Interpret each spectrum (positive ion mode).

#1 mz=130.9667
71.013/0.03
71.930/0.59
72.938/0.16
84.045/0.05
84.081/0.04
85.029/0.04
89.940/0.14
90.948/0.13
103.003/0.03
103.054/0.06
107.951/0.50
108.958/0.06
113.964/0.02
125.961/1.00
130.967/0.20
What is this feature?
Reads as inorganic or metal-containing ion. Elutes at 4.3 min.

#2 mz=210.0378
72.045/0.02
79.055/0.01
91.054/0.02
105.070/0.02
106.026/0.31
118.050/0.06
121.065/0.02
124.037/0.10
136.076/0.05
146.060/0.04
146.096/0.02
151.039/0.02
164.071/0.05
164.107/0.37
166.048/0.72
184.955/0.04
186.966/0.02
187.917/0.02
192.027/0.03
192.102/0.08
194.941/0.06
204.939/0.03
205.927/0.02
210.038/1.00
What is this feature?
Ion C7H9NNaO5+, likely [M+Na]+ of C7H9NO5; structure open. Elutes at 4.3 min.
Annotated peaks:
- 106.026 C4H5NNaO+
- 118.050 C4H8NO3+ loss of C3HNaO2
- 124.037 C4H7NNaO2+ loss of C3H2O3
- 166.048 C6H9NNaO3+ loss of CO2
- 210.038 C7H9NNaO5+ precursor
Ranked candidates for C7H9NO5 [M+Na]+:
- Macpca, O=C(O)CC(=O)NC1(C(=O)O)CC1 0.10
- none of these 0.90

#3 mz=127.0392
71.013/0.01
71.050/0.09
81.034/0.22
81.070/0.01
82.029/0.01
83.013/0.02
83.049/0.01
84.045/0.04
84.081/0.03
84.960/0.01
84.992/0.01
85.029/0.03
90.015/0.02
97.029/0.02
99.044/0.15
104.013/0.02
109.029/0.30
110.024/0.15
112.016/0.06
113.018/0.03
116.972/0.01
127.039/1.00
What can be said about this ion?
Neutral losses: H2O to 109.029, CO to 99.044, CH2O2 to 81.034. Fragments with one fitting formula: 109.029 C6H5O2+, 99.044 C5H7O2+, 97.029 C5H5O2+, 85.029 C4H5O2+, 83.013 C4H3O2+, 81.034 C5H5O+, 71.050 C4H7O+. No confident formula. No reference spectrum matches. Elutes at 4.4 min.

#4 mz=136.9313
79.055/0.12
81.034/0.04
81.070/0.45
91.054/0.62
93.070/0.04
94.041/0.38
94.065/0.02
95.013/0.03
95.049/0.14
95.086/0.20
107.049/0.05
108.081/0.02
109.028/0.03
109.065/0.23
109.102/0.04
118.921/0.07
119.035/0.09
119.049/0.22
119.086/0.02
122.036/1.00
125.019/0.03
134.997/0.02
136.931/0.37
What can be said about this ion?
No confident formula. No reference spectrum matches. Elutes at 4.4 min.

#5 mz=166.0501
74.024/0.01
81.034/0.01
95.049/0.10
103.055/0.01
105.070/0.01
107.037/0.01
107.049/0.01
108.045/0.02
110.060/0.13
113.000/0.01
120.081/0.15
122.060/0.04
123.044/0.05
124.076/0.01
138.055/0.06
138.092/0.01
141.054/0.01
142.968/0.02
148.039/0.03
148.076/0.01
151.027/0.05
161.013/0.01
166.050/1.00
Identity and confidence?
Ion C8H8NO3+, likely [M+H]+ of C8H7NO3; structure open. Elutes at 4.4 min.
Annotated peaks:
- 81.034 C5H5O+ loss of C3H3NO2
- 95.049 C6H7O+ loss of C2HNO2
- 107.049 C7H7O+ loss of CHNO2
- 108.045 C6H6NO+ loss of C2H2O2
- 110.060 C6H8NO+ loss of C2O2
- 122.060 C7H8NO+ loss of CO2
- 123.044 C7H7O2+ loss of HNCO
- 138.055 C7H8NO2+ loss of CO
- 148.039 C8H6NO2+ loss of H2O
- 151.027 C7H5NO3+•
- 166.050 C8H8NO3+ precursor
Ranked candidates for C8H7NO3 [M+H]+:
- Coixol, COc1ccc2nc(O)oc2c1 0.45
- 5-methoxy-3H-1,3-benzoxazol-2-one, COc1ccc2oc(=O)[nH]c2c1 0.11
- none of these 0.44

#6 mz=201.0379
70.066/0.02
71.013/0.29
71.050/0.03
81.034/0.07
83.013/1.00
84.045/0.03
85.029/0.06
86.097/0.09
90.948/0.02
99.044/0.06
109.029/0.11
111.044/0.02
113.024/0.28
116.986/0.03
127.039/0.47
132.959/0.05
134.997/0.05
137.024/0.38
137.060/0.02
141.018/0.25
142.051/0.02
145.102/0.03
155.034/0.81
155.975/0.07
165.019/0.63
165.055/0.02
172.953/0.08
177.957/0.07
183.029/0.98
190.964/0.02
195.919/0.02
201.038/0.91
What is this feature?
Ion formula C6H10NaO6+; adduct and structure open. This scan alone may not settle the call. Elutes at 4.4 min.

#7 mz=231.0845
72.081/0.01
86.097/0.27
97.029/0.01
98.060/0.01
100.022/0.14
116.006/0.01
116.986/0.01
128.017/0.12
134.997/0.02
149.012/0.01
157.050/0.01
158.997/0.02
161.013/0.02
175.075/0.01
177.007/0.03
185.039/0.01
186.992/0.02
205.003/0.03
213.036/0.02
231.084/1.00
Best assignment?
No confident formula. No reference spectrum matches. Elutes at 4.4 min.

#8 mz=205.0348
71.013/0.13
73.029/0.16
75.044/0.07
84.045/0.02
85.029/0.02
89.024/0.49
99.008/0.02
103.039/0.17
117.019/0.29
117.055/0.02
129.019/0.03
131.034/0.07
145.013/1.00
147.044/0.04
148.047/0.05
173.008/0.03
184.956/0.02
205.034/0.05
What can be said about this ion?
Tentative composition C7H9O7+. Elutes at 4.4 min.
Annotated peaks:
- 71.013 C3H3O2+
- 73.029 C3H5O2+
- 75.044 C3H7O2+
- 89.024 C3H5O3+
- 103.039 C4H7O3+
- 117.019 C4H5O4+ loss of C3H4O3
- 131.034 C5H7O4+ loss of C2H2O3
- 145.013 C5H5O5+ loss of C2H4O2
- 205.034 C7H9O7+ precursor

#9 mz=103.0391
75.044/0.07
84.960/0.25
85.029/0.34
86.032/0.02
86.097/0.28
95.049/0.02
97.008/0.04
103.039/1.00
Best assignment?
Neutral losses: H2O to 85.029, CO to 75.044. Fragments with one fitting formula: 85.029 C4H5O2+, 75.044 C3H7O2+. No confident formula. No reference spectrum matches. Elutes at 4.4 min.

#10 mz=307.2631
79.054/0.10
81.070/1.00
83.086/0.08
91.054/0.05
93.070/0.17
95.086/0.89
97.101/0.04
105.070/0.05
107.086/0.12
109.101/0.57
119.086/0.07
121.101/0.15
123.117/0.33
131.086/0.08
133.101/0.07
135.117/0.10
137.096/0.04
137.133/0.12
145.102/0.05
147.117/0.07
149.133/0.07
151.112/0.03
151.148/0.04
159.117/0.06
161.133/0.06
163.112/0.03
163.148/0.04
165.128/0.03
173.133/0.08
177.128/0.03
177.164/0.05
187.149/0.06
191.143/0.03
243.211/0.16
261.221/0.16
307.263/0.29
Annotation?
Ion C20H35O2+, likely [M+H]+ of C20H34O2; structure open. Elutes at 4.4 min.
Annotated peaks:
- 79.054 C6H7+
- 81.070 C6H9+
- 83.086 C6H11+
- 91.054 C7H7+
- 93.070 C7H9+
- 95.086 C7H11+
- 97.101 C7H13+
- 105.070 C8H9+
- 107.086 C8H11+
- 109.101 C8H13+
- 119.086 C9H11+
- 121.101 C9H13+
- 123.117 C9H15+
- 131.086 C10H11+
- 133.101 C10H13+
- 135.117 C10H15+
- 137.133 C10H17+
- 145.102 C11H13+
- 147.117 C11H15+
- 149.133 C11H17+
- 151.148 C11H19+
- 159.117 C12H15+
- 161.133 C12H17+
- 163.148 C12H19+
- 177.164 C13H21+
- 243.211 C18H27+ loss of C2H8O2
- 261.221 C18H29O+ loss of C2H6O
- 307.263 C20H35O2+ precursor

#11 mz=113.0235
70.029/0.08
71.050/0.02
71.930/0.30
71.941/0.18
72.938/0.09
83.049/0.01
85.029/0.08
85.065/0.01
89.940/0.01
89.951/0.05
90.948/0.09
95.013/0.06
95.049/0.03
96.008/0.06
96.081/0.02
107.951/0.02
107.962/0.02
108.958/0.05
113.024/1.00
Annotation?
Ion C5H5O3+, likely [M+H]+ of C5H4O3; structure open. Elutes at 4.5 min.

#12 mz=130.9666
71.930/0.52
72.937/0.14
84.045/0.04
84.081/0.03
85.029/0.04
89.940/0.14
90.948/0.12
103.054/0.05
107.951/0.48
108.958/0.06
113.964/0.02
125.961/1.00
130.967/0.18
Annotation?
Reads as inorganic or metal-containing ion. Elutes at 4.5 min.

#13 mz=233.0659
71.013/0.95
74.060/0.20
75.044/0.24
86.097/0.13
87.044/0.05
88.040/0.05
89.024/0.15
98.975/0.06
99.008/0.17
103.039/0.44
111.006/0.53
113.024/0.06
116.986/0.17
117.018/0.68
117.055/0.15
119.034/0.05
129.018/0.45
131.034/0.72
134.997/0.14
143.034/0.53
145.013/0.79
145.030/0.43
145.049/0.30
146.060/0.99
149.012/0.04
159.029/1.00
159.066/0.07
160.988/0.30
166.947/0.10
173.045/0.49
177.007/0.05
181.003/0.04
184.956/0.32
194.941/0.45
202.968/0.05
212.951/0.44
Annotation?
Neutral losses: C2H4O2 to 173.045, C6H10O5 to 71.013. Fragments with one fitting formula: 117.055 C5H9O3+, 113.024 C5H5O3+, 103.039 C4H7O3+, 99.008 C4H3O3+, 89.024 C3H5O3+, 88.040 C3H6NO2+, 75.044 C3H7O2+, 74.060 C3H8NO+, 71.013 C3H3O2+. No confident formula. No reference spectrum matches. Elutes at 4.5 min.

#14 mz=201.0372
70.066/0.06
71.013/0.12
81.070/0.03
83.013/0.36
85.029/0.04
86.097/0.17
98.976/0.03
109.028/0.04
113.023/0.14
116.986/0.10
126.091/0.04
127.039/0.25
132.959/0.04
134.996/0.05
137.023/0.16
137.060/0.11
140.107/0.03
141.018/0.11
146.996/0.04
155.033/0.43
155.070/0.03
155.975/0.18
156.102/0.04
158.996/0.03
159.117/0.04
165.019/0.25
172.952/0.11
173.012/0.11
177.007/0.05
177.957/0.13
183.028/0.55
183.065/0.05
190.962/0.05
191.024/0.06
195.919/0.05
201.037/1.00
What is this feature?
Neutral losses: H2O to 183.028. Fragments with one fitting formula: 85.029 C4H5O2+, 71.013 C3H3O2+. No confident formula. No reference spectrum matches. Elutes at 4.6 min.

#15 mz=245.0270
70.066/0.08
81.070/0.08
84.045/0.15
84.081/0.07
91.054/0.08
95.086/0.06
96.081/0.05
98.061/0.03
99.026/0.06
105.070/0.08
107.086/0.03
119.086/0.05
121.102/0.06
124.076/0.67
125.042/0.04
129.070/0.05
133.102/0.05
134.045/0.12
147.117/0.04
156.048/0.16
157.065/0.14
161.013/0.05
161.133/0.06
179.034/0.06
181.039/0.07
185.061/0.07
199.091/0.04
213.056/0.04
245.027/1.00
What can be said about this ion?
Fragments with one fitting formula: 91.054 C7H7+. No confident formula. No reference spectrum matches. Elutes at 4.6 min.

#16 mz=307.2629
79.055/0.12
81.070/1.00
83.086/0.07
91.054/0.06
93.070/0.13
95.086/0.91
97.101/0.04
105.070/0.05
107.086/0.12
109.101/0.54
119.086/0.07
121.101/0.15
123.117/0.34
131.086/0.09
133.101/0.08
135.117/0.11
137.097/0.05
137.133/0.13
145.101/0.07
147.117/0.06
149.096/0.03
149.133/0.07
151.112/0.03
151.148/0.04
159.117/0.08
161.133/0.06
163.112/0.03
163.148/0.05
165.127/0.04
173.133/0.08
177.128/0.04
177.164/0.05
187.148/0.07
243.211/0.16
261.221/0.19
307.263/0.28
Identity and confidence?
Ion C20H35O2+, likely [M+H]+ of C20H34O2; structure open. Elutes at 4.6 min.
Annotated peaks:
- 79.055 C6H7+
- 81.070 C6H9+
- 83.086 C6H11+
- 91.054 C7H7+
- 93.070 C7H9+
- 95.086 C7H11+
- 105.070 C8H9+
- 107.086 C8H11+
- 109.101 C8H13+
- 119.086 C9H11+
- 121.101 C9H13+
- 123.117 C9H15+
- 131.086 C10H11+
- 133.101 C10H13+
- 135.117 C10H15+
- 137.097 C9H13O+
- 137.133 C10H17+
- 145.101 C11H13+
- 147.117 C11H15+
- 149.133 C11H17+
- 151.148 C11H19+
- 159.117 C12H15+
- 161.133 C12H17+
- 163.148 C12H19+
- 177.128 C12H17O+
- 177.164 C13H21+
- 243.211 C18H27+ loss of C2H8O2
- 261.221 C18H29O+ loss of C2H6O
- 307.263 C20H35O2+ precursor

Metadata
Organism listed for the study: Solanum lycopersicum
Mass spectrometer: Q Exactive
Preparation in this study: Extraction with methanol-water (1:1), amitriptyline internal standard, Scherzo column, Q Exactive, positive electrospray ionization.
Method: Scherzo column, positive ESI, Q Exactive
Material: soil
Extract: methanol-water (1:1)
Project: Tomato Endophyte Positive Mode
MassIVE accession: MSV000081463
